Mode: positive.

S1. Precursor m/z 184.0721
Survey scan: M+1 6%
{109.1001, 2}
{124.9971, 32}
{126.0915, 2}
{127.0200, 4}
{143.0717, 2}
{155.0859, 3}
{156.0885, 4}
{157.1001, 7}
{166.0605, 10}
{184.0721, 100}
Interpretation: Composition C5H15NO4P+; not identified further. A better scan would help confirm this. tR 567 s. Energy setting: 12.

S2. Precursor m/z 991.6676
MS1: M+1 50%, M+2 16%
{104.1070, 100} [C5H14NO+]
{133.1000, 11} [C10H13+]
{166.0686, 14}
{184.0714, 54} [C5H15NO4P+]
{192.9557, 18} [C3H3N2O4P2+]
{313.2708, 24} [C19H37O3+]
{487.2677, 9}
{519.3197, 23}
{577.1635, 19}
{715.4267, 15} [C34H69O11P2+]
Interpretation: Probably LPC 16:0, C24H50NO7P, as [2M+H]+. Another ion of the same compound would help confirm this. tR 569 s. Energy setting: 77.

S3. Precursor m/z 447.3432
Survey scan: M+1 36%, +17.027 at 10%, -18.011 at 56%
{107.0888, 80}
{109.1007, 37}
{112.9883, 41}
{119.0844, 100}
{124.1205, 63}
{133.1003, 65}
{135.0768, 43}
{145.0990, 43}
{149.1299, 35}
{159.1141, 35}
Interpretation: Best ion formula, uncertain: C28H47O4+. A better scan would help confirm this. Some main peaks are unassigned, so the spectrum may be mixed. tR 573 s. Energy setting: 33.

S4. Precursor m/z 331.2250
{105.0686, 25} [C8H9+]
{107.0855, 29} [C8H11+]
{109.0642, 100} [C7H9O+]
{119.0850, 22} [C9H11+]
{121.0989, 35}
{133.1000, 31} [C10H13+]
{145.1001, 29} [C11H13+]
{159.1150, 20} [C12H15+]
{161.1306, 19} [C12H17+]
{331.2221, 20} [C21H31O3+ precursor]
Interpretation: Likely 21-hydroxyprogesterone64-85-7, CC12CCC(=O)C=C1CCC1C2CCC2(C)C(C(=O)CO)CCC12 or a close isomer (C21H30O3, [M+H]+). The spectrum may be mixed. tR 573 s. Energy setting: 24.
Ranked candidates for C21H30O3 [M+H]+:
- 21-hydroxyprogesterone64-85-7, CC12CCC(=O)C=C1CCC1C2CCC2(C)C(C(=O)CO)CCC12, p=0.44
- CC(=O)C1(O)CC(C)C2C3CCC4=CC(=O)CCC4C3CCC21C, p=0.10
- hydroxyprogesterone, CC(=O)C1(O)CCC2C3CCC4=CC(=O)CCC4(C)C3CCC21C, p=0.07
- CC1CC2=CC(=O)CCC2(C=O)C2CCC3(C)C(CCC3(C)O)C12, p=0.07
- CC1CC2C3CCC4=CC(=O)CCC4C3CCC2(C)C1C(=O)CO, p=0.06
- something else, p=0.26

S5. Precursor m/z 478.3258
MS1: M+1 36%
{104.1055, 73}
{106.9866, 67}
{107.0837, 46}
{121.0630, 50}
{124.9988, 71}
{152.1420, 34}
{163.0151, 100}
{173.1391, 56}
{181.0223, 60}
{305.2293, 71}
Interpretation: Composition C24H49NO6P+; not identified further. A better scan would help confirm this. tR 573 s. Energy setting: 35.8.

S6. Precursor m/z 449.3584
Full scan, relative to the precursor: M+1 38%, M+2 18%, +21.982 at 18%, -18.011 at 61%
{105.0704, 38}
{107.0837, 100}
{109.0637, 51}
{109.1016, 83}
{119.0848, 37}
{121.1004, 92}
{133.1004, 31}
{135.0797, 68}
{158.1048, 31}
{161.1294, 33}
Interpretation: Low-mass fragments fit 135.0797 C9H11O+, 133.1004 C10H13+, 121.1004 C9H13+, 119.0848 C9H11+. tR 574 s. Energy setting: 33.

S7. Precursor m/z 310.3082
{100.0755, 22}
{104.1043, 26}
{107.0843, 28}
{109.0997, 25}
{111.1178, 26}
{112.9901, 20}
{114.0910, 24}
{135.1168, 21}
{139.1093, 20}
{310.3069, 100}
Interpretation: Best ion formula, uncertain: C20H40NO+. A better scan would help confirm this. tR 579 s. Energy setting: 22.

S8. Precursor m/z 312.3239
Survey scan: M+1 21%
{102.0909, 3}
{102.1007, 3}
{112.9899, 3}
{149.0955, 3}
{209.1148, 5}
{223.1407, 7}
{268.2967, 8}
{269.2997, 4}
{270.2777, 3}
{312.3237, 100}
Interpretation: Composition C20H42NO+; not identified further. A better scan would help confirm this. tR 582 s. Energy setting: 23.

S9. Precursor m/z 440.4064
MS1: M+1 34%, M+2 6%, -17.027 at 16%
{102.0907, 80} [C5H12NO+]
{109.1006, 32} [C8H13+]
{121.1007, 9} [C9H13+]
{123.1138, 17}
{135.1161, 11} [C10H15+]
{187.1457, 10}
{283.2613, 100} [C18H35O2+]
{284.2642, 12}
{340.3177, 47} [C21H42NO2+]
{341.3194, 12}
Interpretation: C27H54NO3+; most likely C27H53NO3 as [M+H]+. No structure assigned. A better scan would help confirm this. tR 583 s. Energy setting: 33.
Ranked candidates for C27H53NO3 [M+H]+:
- CCCCCCCCCCCCCCCC(=O)OCCN1C(C)(C)CC(O)CC1(C)C (in silico), p=0.19
- something else, p=0.81

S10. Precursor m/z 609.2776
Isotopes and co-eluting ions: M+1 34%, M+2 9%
{104.1067, 41} [C5H14NO+]
{159.0641, 11} [C7H11O4+]
{162.9452, 24}
{174.0899, 72} [C11H12NO+]
{188.1239, 11}
{195.0632, 100} [C10H11O4+ (*C(=O)c1cc(OC)c(OC)c(OC)c1)]
{224.1247, 9}
{236.1291, 10} [C16H16N2+•]
{336.1531, 9}
{365.1815, 19} [C19H27NO6+•]
Interpretation: Likely Reserpine, COC(=O)C1C2CC3c4[nH]c5cc(OC)ccc5c4CCN3CC2CC(OC(=O)c2cc(OC)c(OC)c(OC)c2)C1OC (C33H40N2O9, [M+H]+). tR 583 s. Energy setting: 46.
Ranked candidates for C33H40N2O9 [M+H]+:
- Reserpine, COC(=O)C1C2CC3c4[nH]c5cc(OC)ccc5c4CCN3CC2CC(OC(=O)c2cc(OC)c(OC)c(OC)c2)C1OC, p=0.74
- Methoserpidine, COC(=O)C1C2CC3c4[nH]c5ccc(OC)cc5c4CCN3CC2CC(OC(=O)c2cc(OC)c(OC)c(OC)c2)C1OC, p=0.19
- something else, p=0.07

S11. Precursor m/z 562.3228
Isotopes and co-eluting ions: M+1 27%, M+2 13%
{104.1067, 100} [C5H14NO+]
{105.0640, 8}
{113.0132, 10}
{124.9986, 7}
{162.9521, 7}
{166.0612, 16}
{176.1264, 9} [C8H18NO3+]
{190.0856, 7} [C11H12NO2+]
{267.1696, 6}
{479.3582, 7}
Interpretation: Probably LPC 18:0 or its isomer PC O-18:0, C26H54NO7P, as [M+K]+. Another ion of the same compound would help confirm this. tR 583 s. Energy setting: 43.

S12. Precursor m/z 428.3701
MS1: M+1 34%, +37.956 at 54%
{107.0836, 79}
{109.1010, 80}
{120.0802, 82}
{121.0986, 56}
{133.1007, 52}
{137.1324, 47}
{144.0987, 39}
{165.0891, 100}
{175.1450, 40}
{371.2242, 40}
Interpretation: Low-mass fragments fit 137.1324 C10H17+, 133.1007 C10H13+, 120.0802 C8H10N+, 109.1010 C8H13+. Possible markers: 120.0802 (phenylalanine immonium). tR 584 s. Energy setting: 32.

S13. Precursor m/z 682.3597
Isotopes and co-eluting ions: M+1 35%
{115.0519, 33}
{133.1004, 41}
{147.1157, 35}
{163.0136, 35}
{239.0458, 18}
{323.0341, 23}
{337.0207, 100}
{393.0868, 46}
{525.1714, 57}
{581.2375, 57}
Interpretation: Low-mass fragments fit 147.1157 C11H15+, 133.1004 C10H13+. tR 586 s. Energy setting: 52.

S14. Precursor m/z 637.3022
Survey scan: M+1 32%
{141.0692, 13} [C11H9+]
{147.1157, 40} [C11H15+]
{151.0118, 6}
{163.0139, 23} [C5H8O4P+]
{227.0434, 7}
{260.9873, 6}
{337.0212, 100} [C11H15O8P2+]
{393.0838, 23} [C15H23O8P2+]
{469.1122, 12}
{525.1749, 11} [C25H35O8P2+]
Interpretation: Best ion formula, uncertain: C33H51O8P2+. tR 588 s. Energy setting: 49.
Ranked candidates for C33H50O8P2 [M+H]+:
- CC(C)(C)c1ccc(OP2(=O)OCC3(CO2)COP(=O)(Oc2ccc(C(C)(C)C)cc2C(C)(C)C)OC3)c(C(C)(C)C)c1, p=0.26
- CC(C)(C)c1cccc(C(C)(C)C)c1OP1(=O)OCC2(CO1)COP(=O)(Oc1c(C(C)(C)C)cccc1C(C)(C)C)OC2 (in silico), p=0.07
- something else, p=0.67

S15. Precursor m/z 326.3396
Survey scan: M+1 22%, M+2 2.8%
{102.0905, 10} [C5H12NO+]
{119.0828, 3}
{128.1059, 3} [C7H14NO+]
{130.1218, 5} [C7H16NO+]
{144.1362, 3}
{193.0277, 1}
{256.2630, 3} [C16H34NO+]
{284.2929, 14} [C18H38NO+]
{285.2928, 4}
{326.3387, 100} [C21H44NO+ precursor]
Interpretation: C21H44NO+; most likely C21H43NO as [M+H]+. No structure assigned. tR 588 s. Energy setting: 24.
Ranked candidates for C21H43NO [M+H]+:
- N-propyloctadecanamide, CCCCCCCCCCCCCCCCCC(=O)NCCC, p=0.18
- N-hexadecylpentanamide, CCCCCCCCCCCCCCCCNC(=O)CCCC, p=0.07
- something else, p=0.75

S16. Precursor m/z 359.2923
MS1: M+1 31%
{105.0684, 100} [C8H9+]
{107.0841, 64} [C8H11+]
{109.0996, 87} [C8H13+]
{119.0857, 64} [C9H11+]
{121.1007, 63} [C9H13+]
{123.1140, 59}
{131.0837, 78} [C10H11+]
{133.0994, 64} [C10H13+]
{145.0996, 64} [C11H13+]
{359.2926, 51} [C24H39O2+ precursor]
Interpretation: Composition C24H39O2+; not identified further. A better scan would help confirm this. tR 589 s. Energy setting: 26.

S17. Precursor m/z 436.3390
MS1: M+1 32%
{109.1004, 10} [C8H13+]
{119.0854, 7} [C9H11+]
{121.1010, 14} [C9H13+]
{134.1056, 8}
{135.1151, 7} [C10H15+]
{149.0225, 100} [C8H5O3+]
{262.2581, 7}
{319.1908, 6}
{376.2565, 6}
{377.2599, 8}
Interpretation: Best ion formula, uncertain: C26H46NO4+. Likely class: Benzene and substituted derivatives. tR 591 s. Energy setting: 32.

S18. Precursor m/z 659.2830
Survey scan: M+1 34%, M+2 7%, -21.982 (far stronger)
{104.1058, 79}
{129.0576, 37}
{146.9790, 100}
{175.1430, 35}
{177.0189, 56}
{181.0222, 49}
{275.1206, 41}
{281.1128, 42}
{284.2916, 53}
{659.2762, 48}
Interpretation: Best ion formula, uncertain: C33H50NaO8P2+. Another ion of the same compound would help confirm this. tR 592 s. Energy setting: 50.

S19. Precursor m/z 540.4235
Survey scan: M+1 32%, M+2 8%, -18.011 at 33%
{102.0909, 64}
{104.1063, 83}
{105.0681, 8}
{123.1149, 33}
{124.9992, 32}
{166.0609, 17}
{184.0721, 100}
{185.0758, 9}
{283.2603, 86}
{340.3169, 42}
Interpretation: Low-mass fragments fit 104.1063 C5H14NO+, 102.0909 C5H12NO+. Possible markers: 104.1063 (choline). tR 592 s. Energy setting: 41.

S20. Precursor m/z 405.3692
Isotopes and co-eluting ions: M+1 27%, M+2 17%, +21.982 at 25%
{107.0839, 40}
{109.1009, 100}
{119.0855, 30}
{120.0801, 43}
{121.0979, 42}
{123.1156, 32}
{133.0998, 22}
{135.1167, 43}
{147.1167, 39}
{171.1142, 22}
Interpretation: Low-mass fragments fit 147.1167 C11H15+, 135.1167 C10H15+, 133.0998 C10H13+, 123.1156 C9H15+, 120.0801 C8H10N+, 119.0855 C9H11+, 109.1009 C8H13+. Possible markers: 120.0801 (phenylalanine immonium). tR 592 s. Energy setting: 30.

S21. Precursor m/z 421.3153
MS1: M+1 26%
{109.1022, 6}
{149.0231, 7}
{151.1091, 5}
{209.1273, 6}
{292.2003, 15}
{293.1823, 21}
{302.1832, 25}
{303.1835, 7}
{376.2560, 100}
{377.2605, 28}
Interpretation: Mass differences fit C2H7N to 376.2560. Formula candidates: C23H41N4O3+, score 0.16. tR 595 s. Energy setting: 31.

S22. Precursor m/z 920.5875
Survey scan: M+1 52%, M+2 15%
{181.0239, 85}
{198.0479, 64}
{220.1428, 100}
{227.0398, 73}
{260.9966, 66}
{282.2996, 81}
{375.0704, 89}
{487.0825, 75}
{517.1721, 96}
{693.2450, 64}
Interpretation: Not annotated. tR 595 s. Energy setting: 71.

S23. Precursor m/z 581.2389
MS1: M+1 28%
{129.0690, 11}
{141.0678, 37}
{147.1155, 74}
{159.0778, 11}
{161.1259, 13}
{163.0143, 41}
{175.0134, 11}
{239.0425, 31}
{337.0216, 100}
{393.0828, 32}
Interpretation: Low-mass fragments fit 147.1155 C11H15+, 129.0690 C10H9+. tR 597 s. Energy setting: 44.

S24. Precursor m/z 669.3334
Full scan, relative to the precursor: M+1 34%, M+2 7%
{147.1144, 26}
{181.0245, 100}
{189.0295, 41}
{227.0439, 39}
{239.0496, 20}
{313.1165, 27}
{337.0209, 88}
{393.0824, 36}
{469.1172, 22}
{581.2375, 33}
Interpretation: No annotation. tR 597 s. Energy setting: 51.

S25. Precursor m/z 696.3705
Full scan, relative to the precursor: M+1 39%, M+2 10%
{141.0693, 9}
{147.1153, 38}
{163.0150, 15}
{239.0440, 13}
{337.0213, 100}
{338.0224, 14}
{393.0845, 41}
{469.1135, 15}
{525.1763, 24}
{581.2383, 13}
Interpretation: Low-mass fragments fit 147.1153 C11H15+, 141.0693 C11H9+. tR 598 s. Energy setting: 53.

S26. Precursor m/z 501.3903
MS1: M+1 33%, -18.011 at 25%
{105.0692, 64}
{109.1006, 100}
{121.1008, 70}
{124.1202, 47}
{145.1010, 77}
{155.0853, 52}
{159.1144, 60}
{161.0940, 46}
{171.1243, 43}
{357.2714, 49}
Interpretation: Best ion formula, uncertain: C32H53O4+. Some main peaks are unassigned, so the spectrum may be mixed. tR 598 s. Energy setting: 38.

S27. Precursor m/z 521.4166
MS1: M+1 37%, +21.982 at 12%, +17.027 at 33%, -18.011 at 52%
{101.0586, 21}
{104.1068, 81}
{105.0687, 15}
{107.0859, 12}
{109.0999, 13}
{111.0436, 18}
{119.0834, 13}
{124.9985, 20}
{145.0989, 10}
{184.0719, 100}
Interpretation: Low-mass fragments fit 111.0436 C6H7O2+, 109.0999 C8H13+, 105.0687 C8H9+, 104.1068 C5H14NO+. Possible markers: 104.1068 (choline). tR 598 s. Energy setting: 39.

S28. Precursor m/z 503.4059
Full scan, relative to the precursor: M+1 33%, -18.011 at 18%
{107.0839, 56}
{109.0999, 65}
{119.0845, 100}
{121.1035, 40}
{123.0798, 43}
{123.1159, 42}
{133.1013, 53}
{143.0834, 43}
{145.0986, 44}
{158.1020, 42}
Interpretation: Best ion formula, uncertain: C32H55O4+. A better scan would help confirm this. tR 598 s. Energy setting: 38.

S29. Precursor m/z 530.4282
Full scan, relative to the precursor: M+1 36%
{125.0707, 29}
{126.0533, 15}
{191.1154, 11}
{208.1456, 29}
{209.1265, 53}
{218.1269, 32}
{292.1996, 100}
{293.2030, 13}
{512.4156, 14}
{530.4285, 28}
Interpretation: Mass differences fit H2O to 512.4156. Formula candidates: C32H56N3O3+, score 0.68. Top candidate: [M+H]+ of C32H55N3O3. Under C32H56N3O3+: peaks explained: 512.4156 C32H54N3O2+, 292.1996 C16H26N3O2+, 218.1269 C12H16N3O+, 209.1265 C11H17N2O2+, 126.0533 C6H8NO2+, 125.0707 C6H9N2O+. tR 599 s. Energy setting: 40.

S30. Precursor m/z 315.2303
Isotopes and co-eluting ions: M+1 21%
{107.0854, 4} [C8H11+]
{109.0647, 100} [C7H9O+]
{123.0789, 5} [C8H11O+]
{133.1001, 4}
{161.1301, 3}
{171.1149, 9} [C13H15+]
{201.1617, 3}
{239.1765, 4}
{315.2290, 11} [C21H31O2+ precursor]
Interpretation: [M+H]+ of C21H30O2; best candidate, uncertain: progesterone, CC(=O)C1CCC2C3CCC4=CC(=O)CCC4(C)C3CCC12C. Likely class: Steroids and steroid derivatives. tR 603 s. Energy setting: 23.
Ranked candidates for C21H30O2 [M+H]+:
- progesterone, CC(=O)C1CCC2C3CCC4=CC(=O)CCC4(C)C3CCC12C, p=0.58
- C=C1CCC(O)CC1=CC=C1CCCC2(C)C(C(C)=O)CCC12, p=0.08
- CC(=O)C1CCC2C1CCC1(C)C2CCC2=CC(=O)CCC21C, p=0.07
- CC(C)C12CCC3C(CCC4=CC(=O)CCC43C)C1CCC2=O, p=0.04
- something else, p=0.23

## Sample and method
Sample origin: Homo sapiens
Instrument: Agilent 6550 QTOF
Method: RPLC positive mode
Material: follicular fluid
This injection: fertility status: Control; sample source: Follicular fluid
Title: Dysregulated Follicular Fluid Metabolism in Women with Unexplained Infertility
